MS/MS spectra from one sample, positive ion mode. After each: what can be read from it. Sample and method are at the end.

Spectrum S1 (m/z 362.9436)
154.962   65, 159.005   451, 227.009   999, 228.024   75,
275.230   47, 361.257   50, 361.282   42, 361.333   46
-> Likely inorganic or metal-containing ion. This scan alone may not settle the call. Confidence 0.52. RT = 11.9 min

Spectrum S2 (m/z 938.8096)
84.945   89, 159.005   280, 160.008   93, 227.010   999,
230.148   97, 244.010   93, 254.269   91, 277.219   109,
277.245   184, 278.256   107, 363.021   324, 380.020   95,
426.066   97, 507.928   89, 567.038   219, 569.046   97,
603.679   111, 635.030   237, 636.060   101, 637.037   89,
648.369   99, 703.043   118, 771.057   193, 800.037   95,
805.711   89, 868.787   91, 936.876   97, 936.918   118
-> Tentative composition C60H108NO6+. This scan alone may not settle the call. Some main peaks are unassigned, so the spectrum may be mixed. RT = 11.9 min

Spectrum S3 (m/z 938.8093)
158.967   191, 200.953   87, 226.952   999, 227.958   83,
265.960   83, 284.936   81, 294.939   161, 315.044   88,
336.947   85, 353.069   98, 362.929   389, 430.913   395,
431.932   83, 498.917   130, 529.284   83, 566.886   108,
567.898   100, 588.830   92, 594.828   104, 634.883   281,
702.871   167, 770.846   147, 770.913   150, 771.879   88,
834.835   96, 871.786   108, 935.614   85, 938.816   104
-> Tentative composition C60H108NO6+. This scan alone may not settle the call. Some main peaks are unassigned, so the spectrum may be mixed. RT = 12.5 min

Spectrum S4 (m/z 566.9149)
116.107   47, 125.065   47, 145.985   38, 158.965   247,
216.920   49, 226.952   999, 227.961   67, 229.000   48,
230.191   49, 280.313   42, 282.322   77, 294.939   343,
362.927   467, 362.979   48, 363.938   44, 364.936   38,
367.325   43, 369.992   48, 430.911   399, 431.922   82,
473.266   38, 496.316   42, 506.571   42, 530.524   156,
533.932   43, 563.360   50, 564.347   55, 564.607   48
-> Likely inorganic or metal-containing ion. Confidence 0.80. RT = 12.5 min

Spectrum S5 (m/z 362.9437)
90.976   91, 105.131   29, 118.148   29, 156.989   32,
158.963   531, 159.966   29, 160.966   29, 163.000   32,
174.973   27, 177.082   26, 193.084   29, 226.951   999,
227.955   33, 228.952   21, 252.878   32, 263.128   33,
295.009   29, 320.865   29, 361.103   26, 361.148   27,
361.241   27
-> Likely inorganic or metal-containing ion. Confidence 0.80. RT = 12.4 min

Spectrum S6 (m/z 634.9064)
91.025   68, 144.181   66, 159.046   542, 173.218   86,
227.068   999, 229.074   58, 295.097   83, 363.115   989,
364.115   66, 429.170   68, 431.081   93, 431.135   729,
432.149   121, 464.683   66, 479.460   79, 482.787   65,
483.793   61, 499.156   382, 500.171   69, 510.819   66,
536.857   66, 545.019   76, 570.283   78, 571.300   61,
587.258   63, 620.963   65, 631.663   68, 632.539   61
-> Likely inorganic or metal-containing ion. This scan alone may not settle the call. Confidence 0.72. RT = 11.6 min

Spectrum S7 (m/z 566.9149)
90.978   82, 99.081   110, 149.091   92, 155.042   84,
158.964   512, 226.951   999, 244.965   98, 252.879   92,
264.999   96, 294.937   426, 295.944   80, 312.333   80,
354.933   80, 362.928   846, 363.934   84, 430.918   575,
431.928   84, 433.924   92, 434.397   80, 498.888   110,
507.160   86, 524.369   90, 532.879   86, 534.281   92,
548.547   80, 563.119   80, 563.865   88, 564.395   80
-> Likely inorganic or metal-containing ion. This scan alone may not settle the call. Confidence 0.63. RT = 10.9 min

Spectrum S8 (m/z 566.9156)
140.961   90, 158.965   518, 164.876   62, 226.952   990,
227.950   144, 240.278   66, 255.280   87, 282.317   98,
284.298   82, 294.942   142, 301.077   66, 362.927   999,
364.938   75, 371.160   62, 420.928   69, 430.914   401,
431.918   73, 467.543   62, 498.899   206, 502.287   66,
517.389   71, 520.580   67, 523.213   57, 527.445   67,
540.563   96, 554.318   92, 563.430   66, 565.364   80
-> Likely inorganic or metal-containing ion. Confidence 0.80. RT = 11.9 min

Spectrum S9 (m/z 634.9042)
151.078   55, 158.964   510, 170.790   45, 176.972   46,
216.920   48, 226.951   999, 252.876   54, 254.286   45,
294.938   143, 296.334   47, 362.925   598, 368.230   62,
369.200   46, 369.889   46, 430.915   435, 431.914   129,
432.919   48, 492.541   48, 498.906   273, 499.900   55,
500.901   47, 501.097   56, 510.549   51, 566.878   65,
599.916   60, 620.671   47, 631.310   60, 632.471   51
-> Likely inorganic or metal-containing ion. Confidence 0.80. RT = 12.1 min

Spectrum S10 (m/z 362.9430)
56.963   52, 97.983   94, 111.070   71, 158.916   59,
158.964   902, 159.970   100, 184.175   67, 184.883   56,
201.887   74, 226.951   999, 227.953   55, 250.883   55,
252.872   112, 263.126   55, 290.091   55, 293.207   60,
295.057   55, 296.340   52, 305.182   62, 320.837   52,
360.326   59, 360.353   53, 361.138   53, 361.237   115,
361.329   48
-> Likely inorganic or metal-containing ion. Confidence 0.80. RT = 10.8 min

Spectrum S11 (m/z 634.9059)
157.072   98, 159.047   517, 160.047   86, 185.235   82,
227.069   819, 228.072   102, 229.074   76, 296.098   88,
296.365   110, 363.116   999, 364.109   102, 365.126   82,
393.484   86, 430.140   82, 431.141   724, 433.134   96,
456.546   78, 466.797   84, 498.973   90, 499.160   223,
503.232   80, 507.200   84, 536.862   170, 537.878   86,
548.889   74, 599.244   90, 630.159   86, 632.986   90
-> Likely inorganic or metal-containing ion. This scan alone may not settle the call. Confidence 0.66. RT = 11.6 min

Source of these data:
Organism or sample type: Cyanobacteria
Instrument: maXis
Preparation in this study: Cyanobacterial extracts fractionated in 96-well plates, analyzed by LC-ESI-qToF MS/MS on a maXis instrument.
Run details: method: LC-ESI-qToF MS/MS, maXis
Project: Cyanobacteria
MassIVE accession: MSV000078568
